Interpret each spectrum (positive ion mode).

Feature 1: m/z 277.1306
# big peaks [above 30% of base peak]
277.1309 [precursor]
# mid-size peaks [5-30%]
95.0856 [C7H11+ (loss of C9H7N2NaO)] / 109.1012 [C8H13+ (loss of C8H5N2NaO)] / 115.0753 / 121.1012 [C9H13+ (loss of C7H5N2NaO)] / 135.1169 [C10H15+ (loss of C6H3N2NaO)] / 149.0235 / 217.1595 / 235.1695 / 259.2055
# small peaks [below 5%]
81.0701 [C6H9+ (loss of C10H9N2NaO)] / 93.0700 [C7H9+ (loss of C9H9N2NaO)] / 107.0855 [C8H11+ (loss of C8H7N2NaO)] / 133.1010 [C10H13+ (loss of C6H5N2NaO)] / 137.0960 [C9H13O+ (loss of C7H5N2Na)] / 175.1480 / 199.1481 / 203.1431
Assignment: C16H18N2NaO+; most likely C16H18N2O as [M+Na]+. No structure assigned. Another ion of the same compound would help confirm this. Estimated probability 0.90. Elutes at 4.6 min.

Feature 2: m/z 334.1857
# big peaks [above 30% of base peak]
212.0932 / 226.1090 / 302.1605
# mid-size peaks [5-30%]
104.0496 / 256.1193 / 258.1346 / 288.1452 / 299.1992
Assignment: Mass differences fit CH4O to 302.1605. Small ions: 104.0496 C7H6N+. Elutes at 4.7 min.

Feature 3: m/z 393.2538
# big peaks [above 30% of base peak]
221.1076 [C15H13N2+ (loss of C10H20O2)] / 350.1993 [C22H26N2O2+•] / 351.2070 [C22H27N2O2+ (loss of C3H6)] / 393.2540 [precursor]
# mid-size peaks [5-30%]
208.0995 / 291.1857 [C20H23N2+ (loss of C5H10O2)] / 319.1804 [C21H23N2O+ (loss of C4H10O)]
# small peaks [below 5%]
222.1154 / 301.1693 / 361.2278 [C24H29N2O+ (loss of CH4O)]
Assignment: C25H33N2O2+; most likely C25H32N2O2 as [M+H]+. No structure assigned. Estimated probability 0.73. Elutes at 4.7 min.

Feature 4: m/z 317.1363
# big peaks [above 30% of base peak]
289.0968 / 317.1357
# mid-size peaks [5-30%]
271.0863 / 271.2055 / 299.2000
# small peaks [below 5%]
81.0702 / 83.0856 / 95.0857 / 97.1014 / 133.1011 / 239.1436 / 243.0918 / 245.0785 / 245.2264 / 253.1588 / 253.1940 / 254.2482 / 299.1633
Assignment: Best ion formula, uncertain: C16H22NaO5+. A better scan would help confirm this. Elutes at 4.8 min.

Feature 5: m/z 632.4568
# big peaks [above 30% of base peak]
89.0598 [C4H9O2+] / 133.0860 [C6H13O3+]
# mid-size peaks [5-30%]
87.0444 [C4H7O2+] / 117.0911 [C6H13O2+] / 177.1121 [C8H17O4+] / 221.1387 [C10H21O5+] / 615.4300 [C30H63O12+ (loss of NH3)]
# small peaks [below 5%]
113.1325 [C8H17+] / 201.1853 [C12H25O2+] / 245.2110 [C14H29O3+] / 283.1747 [C12H27O7+] / 503.3063 [C22H47O12+ (loss of C8H19N)]
Assignment: [M+NH4]+ of C30H62O12; best candidate, uncertain: CCCCCCCCOCCOCCOCCOCCOCCOCCOCCOCCOCCOCCOCCO. Estimated probability 0.61. Elutes at 4.8 min.
Possible structures for C30H62O12 [M+NH4]+ (probability): CCCCCCCCOCCOCCOCCOCCOCCOCCOCCOCCOCCOCCOCCO 0.61 | other 0.39

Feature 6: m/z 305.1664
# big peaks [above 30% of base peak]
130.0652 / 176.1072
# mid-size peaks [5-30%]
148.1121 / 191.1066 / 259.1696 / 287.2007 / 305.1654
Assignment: Small ions: 148.1121 C10H14N+, 130.0652 C9H8N+. Commonly read as 130.0652 (indole methylene), though other structures fit. Elutes at 4.8 min.

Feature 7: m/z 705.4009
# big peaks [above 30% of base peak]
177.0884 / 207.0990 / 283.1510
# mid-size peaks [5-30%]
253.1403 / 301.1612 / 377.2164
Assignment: Candidate ion formulas, none certain: C33H62NaO14+, score 0.22. Elutes at 4.8 min.

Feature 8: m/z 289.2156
# big peaks [above 30% of base peak]
106.0863 / 289.2160 [precursor]
# mid-size peaks [5-30%]
81.0701 [C6H9+] / 85.0650 [C5H9O+] / 88.0758 / 89.0790 / 95.0856 [C7H11+ (loss of C12H18O2)] / 107.0904 / 109.1012 [C8H13+ (loss of C11H16O2)] / 133.1013 [C10H13+ (loss of C9H16O2)] / 145.1014 [C11H13+ (loss of C8H16O2)] / 189.1274 [C13H17O+ (loss of C6H12O)] / 213.1279 / 215.1434 [C15H19O+ (loss of C4H10O)] / 228.2045 / 233.1540 [C15H21O2+ (loss of C4H8)] / 253.1951 [C19H25+ (loss of 2 H2O)] / 271.2054 [C19H27O+ (loss of H2O)]
Assignment: Ion formula C19H29O2+; adduct and structure open. Estimated probability 0.91. Elutes at 4.8 min.

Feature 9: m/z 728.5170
# big peaks [above 30% of base peak]
89.0598 [C4H9O2+] / 107.0856 [C8H11+] / 133.0860 [C6H13O3+] / 135.1169 [C10H15+] / 191.1795 [C14H23+]
# mid-size peaks [5-30%]
83.0858 [C6H11+] / 93.0700 [C7H9+] / 109.1014 [C8H13+] / 119.0855 [C9H11+] / 121.1013 [C9H13+] / 149.1324 [C11H17+] / 177.1123 [C8H17O4+] / 195.1225 [C8H19O5+] / 239.1491 [C10H23O6+] / 283.1747 [C12H27O7+] / 327.2011 [C14H31O8+] / 371.2275 [C16H35O9+] / 415.2515 [C18H39O10+]
Assignment: Best ion formula, uncertain: C36H74NO13+. Another ion of the same compound would help confirm this. Estimated probability 0.55. Elutes at 4.9 min.

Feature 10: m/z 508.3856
# big peaks [above 30% of base peak]
89.0598 [C4H9O2+] / 133.0860 [C6H13O3+] / 135.1169 [C10H15+] / 239.1489 [C10H23O6+] / 283.1748 [C12H27O7+]
# mid-size peaks [5-30%]
83.0857 [C6H11+] / 93.0700 [C7H9+] / 95.0856 [C7H11+] / 107.0856 [C8H11+] / 109.1011 [C8H13+] / 121.1011 [C9H13+] / 125.0963 [C8H13O+] / 149.1328 [C11H17+] / 151.0967 [C6H15O4+] / 153.1275 [C10H17O+] / 177.1124 [C8H17O4+] / 191.1796 [C14H23+] / 195.1229 [C8H19O5+]
Assignment: C26H54NO8+; most likely C26H50O8 as [M+NH4]+. No structure assigned. Estimated probability 0.77. Elutes at 4.9 min.

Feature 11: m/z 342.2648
# big peaks [above 30% of base peak]
95.0857 [C7H11+] / 251.2013 [C16H27O2+ (loss of C3H9NO2)] / 279.1952 [C17H27O3+ (loss of C2H9NO)] / 297.2058 [C17H29O4+ (loss of C2H7N)] / 324.2911
# mid-size peaks [5-30%]
81.0700 [C6H9+] / 83.0856 [C6H11+] / 107.0858 [C8H11+] / 109.1015 [C8H13+] / 119.0855 [C9H11+] / 121.1012 [C9H13+] / 135.1167 [C10H15+] / 150.0996 / 183.1382 [C11H19O2+ (loss of C8H17NO2)] / 261.2223 [C18H29O+ (loss of CH7NO3)] / 279.2315 [C18H31O2+ (loss of CH5NO2)] / 301.1783 / 307.2243
Assignment: Best ion formula, uncertain: C19H36NO4+. Estimated probability 0.84. Elutes at 4.9 min.

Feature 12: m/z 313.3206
# big peaks [above 30% of base peak]
100.0757 [C5H10NO+] / 313.3209 [precursor]
# mid-size peaks [5-30%]
147.1168 [C11H15+ (loss of C8H26N2O)] / 211.1481 / 225.1639 / 267.2104 / 296.2940 [C19H38NO+ (loss of NH3)]
# small peaks [below 5%]
169.1012
Assignment: Best ion formula, uncertain: C19H41N2O+. This spectrum alone may not be enough to confirm it. Estimated probability 0.59. Elutes at 5.0 min.

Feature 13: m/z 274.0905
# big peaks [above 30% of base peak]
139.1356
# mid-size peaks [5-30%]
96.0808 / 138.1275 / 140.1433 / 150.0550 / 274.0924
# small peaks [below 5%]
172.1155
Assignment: Small ions: 96.0808 C6H10N+. Elutes at 5.0 min.

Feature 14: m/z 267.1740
# big peaks [above 30% of base peak]
149.0599 / 225.1277 [C16H17O+ (loss of C3H6)] / 267.1750 [precursor]
# mid-size peaks [5-30%]
81.0701 [C6H9+ (loss of C13H14O)] / 95.0855 [C7H11+ (loss of C12H12O)] / 105.0336 [C7H5O+ (loss of C12H18)] / 107.0856 [C8H11+ (loss of C11H12O)] / 109.1013 [C8H13+ (loss of C11H10O)] / 119.0857 [C9H11+ (loss of C10H12O)] / 121.1012 [C9H13+ (loss of C10H10O)] / 123.1167 [C9H15+ (loss of C10H8O)] / 197.1327 [C15H17+ (loss of C4H6O)] / 207.1170 [C16H15+ (loss of C3H8O)] / 221.1900 / 224.1194 [C16H16O+•] / 225.1846 / 249.1283 / 249.1851
Assignment: Best ion formula, uncertain: C19H23O+. Estimated probability 0.69. Elutes at 5.0 min.
Possible structures for C19H24O2 [M+H-H2O]+ (probability): Methyltrienolone, CC1(O)CCC2C3CCC4=CC(=O)CCC4=C3C=CC21C 0.25 | other 0.75

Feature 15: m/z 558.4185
# big peaks [above 30% of base peak]
89.0598 [C4H9O2+] / 133.0861 [C6H13O3+]
# mid-size peaks [5-30%]
85.1012 [C6H13+] / 87.0441 [C4H7O2+] / 117.0910 [C6H13O2+] / 177.1123 [C8H17O4+]
# small peaks [below 5%]
215.2008 [C13H27O2+] / 221.1380 [C10H21O5+] / 391.0350
Assignment: [M+NH4]+ of C27H56O10; best candidate, uncertain: CCCCCCCCCOCCOCCOCCOCCOCCOCCOCCOCCOCCO. Estimated probability 0.69. Elutes at 5.0 min.
Possible structures for C27H56O10 [M+NH4]+ (probability): CCCCCCCCCOCCOCCOCCOCCOCCOCCOCCOCCOCCO 0.69 | other 0.31

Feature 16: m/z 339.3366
# big peaks [above 30% of base peak]
100.0757 [C5H10NO+] / 339.3373 [precursor]
# mid-size peaks [5-30%]
321.1823 / 322.3102 [C21H40NO+ (loss of NH3)]
Assignment: C21H43N2O+; most likely C21H42N2O as [M+H]+. No structure assigned. Estimated probability 0.71. Elutes at 5.1 min.

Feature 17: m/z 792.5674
# big peaks [above 30% of base peak]
85.1014 [C6H13+] / 89.0598 [C4H9O2+] / 133.0860 [C6H13O3+]
# mid-size peaks [5-30%]
83.0857 [C6H11+] / 87.0442 [C4H7O2+] / 117.0911 [C6H13O2+] / 177.1122 [C8H17O4+] / 229.2163 [C14H29O2+] / 273.2425 [C16H33O3+] / 447.3474 / 792.5660 [precursor]
# small peaks [below 5%]
99.1168 [C7H15+] / 131.0703 [C6H11O3+] / 141.1639 [C10H21+] / 221.1385 [C10H21O5+] / 775.5395 [C38H79O15+ (loss of NH3)]
Assignment: Tentatively CCCCCCCCCCOCCOCCOCCOCCOCCOCCOCCOCCOCCOCCOCCOCCOCCOCCO or a related isomer (C38H78O15, [M+NH4]+). Estimated probability 0.69. Elutes at 5.1 min.
Possible structures for C38H78O15 [M+NH4]+ (probability): CCCCCCCCCCOCCOCCOCCOCCOCCOCCOCCOCCOCCOCCOCCOCCOCCOCCO 0.69 | other 0.31

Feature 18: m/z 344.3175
# big peaks [above 30% of base peak]
344.3174 [precursor]
# mid-size peaks [5-30%]
81.0701 [C6H9+] / 83.0858 [C6H11+] / 87.0442 [C4H7O2+] / 88.0758 / 95.0856 [C7H11+] / 97.1013 [C7H13+] / 109.1013 [C8H13+] / 283.2826 / 284.2934 [C18H38NO+ (loss of C2H4O2)] / 296.2944 [C19H38NO+ (loss of CH4O2)] / 326.3083
# small peaks [below 5%]
89.0598 / 118.0865 / 121.1012 [C9H13+] / 122.0817 / 133.0862 / 309.2423
Assignment: Ion formula C20H42NO3+; adduct and structure open. A better scan would help confirm this. Estimated probability 0.93. Elutes at 5.1 min.

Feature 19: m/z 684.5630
# big peaks [above 30% of base peak]
145.1225 [C8H17O2+]
# mid-size peaks [5-30%]
89.0600 / 369.2081 / 370.2099 / 447.3489
Assignment: Best ion formula, uncertain: C36H78NO10+. Estimated probability 0.53. Elutes at 5.1 min.

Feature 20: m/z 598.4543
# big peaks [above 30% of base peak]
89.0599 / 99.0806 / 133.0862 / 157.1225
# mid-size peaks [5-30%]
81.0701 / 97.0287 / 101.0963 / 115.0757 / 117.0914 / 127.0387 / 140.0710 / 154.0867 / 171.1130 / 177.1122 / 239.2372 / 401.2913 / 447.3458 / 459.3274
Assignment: Small ions: 154.0867 C8H12NO2+, 140.0710 C7H10NO2+, 133.0862 C6H13O3+, 117.0914 C6H13O2+, 115.0757 C6H11O2+, 97.0287 C5H5O2+, 89.0599 C4H9O2+, 81.0701 C6H9+. Commonly read as 133.0862 (polyethylene glycol unit), 89.0599 (polyethylene glycol unit), though other structures fit. Elutes at 5.2 min.

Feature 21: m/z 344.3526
# big peaks [above 30% of base peak]
344.3529 [precursor]
# mid-size peaks [5-30%]
102.0915 [C5H12NO+] / 116.0708 / 120.1020 [C5H14NO2+]
# small peaks [below 5%]
85.1014 [C6H13+] / 100.0759 [C5H10NO+] / 102.0551 / 118.0863 [C5H12NO2+] / 300.3258 [C19H42NO+ (loss of C2H4O)] / 312.2067 / 326.3057
Assignment: Tentatively hexadecyl-bis(2-hydroxyethyl)-methylazanium, CCCCCCCCCCCCCCCC[N+](C)(CCO)CCO or a related isomer (C21H46NO2, [M]+). Likely class: Organonitrogen compounds. Estimated probability 0.60. Elutes at 5.2 min.
Possible structures for C21H46NO2 [M]+ (probability): hexadecyl-bis(2-hydroxyethyl)-methylazanium, CCCCCCCCCCCCCCCC[N+](C)(CCO)CCO 0.60 | other 0.40

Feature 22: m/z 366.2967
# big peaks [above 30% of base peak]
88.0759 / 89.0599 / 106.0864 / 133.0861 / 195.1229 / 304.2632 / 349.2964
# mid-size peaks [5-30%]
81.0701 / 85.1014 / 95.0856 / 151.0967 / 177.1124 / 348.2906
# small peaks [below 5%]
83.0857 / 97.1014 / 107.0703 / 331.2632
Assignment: Small ions: 106.0864 C4H12NO2+, 95.0856 C7H11+, 89.0599 C4H9O2+, 88.0759 C4H10NO+, 85.1014 C6H13+, 81.0701 C6H9+. Commonly read as 89.0599 (polyethylene glycol unit), though other structures fit. Elutes at 5.3 min.

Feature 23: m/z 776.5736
# big peaks [above 30% of base peak]
89.0598 [C4H9O2+] / 133.0860 [C6H13O3+]
# mid-size peaks [5-30%]
85.1014 [C6H13+] / 87.0442 [C4H7O2+] / 117.0911 [C6H13O2+] / 177.1123 [C8H17O4+] / 591.3586 [C26H55O14+ (loss of C12H27N)] / 776.5742 [precursor]
# small peaks [below 5%]
131.0703 [C6H11O3+] / 221.1388 [C10H21O5+]
Assignment: Best ion formula, uncertain: C38H82NO14+. Estimated probability 0.50. Elutes at 5.3 min.
Possible structures for C38H78O14 [M+NH4]+ (probability): CCCCCCCCCCCCOCCOCCOCCOCCOCCOCCOCCOCCOCCOCCOCCOCCOCCO 0.42 | other 0.58

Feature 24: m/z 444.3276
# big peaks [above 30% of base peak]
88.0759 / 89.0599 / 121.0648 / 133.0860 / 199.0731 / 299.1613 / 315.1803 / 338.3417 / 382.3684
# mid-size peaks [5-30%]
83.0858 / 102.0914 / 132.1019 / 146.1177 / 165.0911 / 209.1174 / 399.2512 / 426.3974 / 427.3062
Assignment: Small ions: 89.0599 C4H9O2+, 88.0759 C4H10NO+, 83.0858 C6H11+. Commonly read as 89.0599 (polyethylene glycol unit), though other structures fit. Elutes at 5.3 min.

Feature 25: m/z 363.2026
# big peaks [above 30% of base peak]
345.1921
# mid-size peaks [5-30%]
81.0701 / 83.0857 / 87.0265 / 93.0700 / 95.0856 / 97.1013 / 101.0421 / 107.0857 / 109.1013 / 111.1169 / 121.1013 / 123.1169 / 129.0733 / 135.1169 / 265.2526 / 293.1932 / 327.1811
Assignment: Mass differences fit H2O to 345.1921, 2 H2O to 327.1811. Candidate ion formulas, none certain: C17H31O8+, score 0.54; C18H27N4O4+, score 0.40. The first would be C17H30O8 as [M+H]+. Assuming C17H31O8+: fragment formulas: 345.1921 C17H29O7+, 327.1811 C17H27O6+, 135.1169 C10H15+, 123.1169 C9H15+, 121.1013 C9H13+, 111.1169 C8H15+, 109.1013 C8H13+, 107.0857 C8H11+, 97.1013 C7H13+, 95.0856 C7H11+, 93.0700 C7H9+, 83.0857 C6H11+, 81.0701 C6H9+. Elutes at 5.3 min.

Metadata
Source: Amycolatopsis
Acquired on: Q-Exactive
Study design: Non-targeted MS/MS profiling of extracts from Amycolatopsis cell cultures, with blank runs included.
Preparation in this study: Cell culture extracts analysed by LC-MS/MS on a Q-Exactive instrument.
Sample: method: Q-Exactive LC-MS/MS; material: cell culture extract
Dataset: Amycolatopsis Extracts
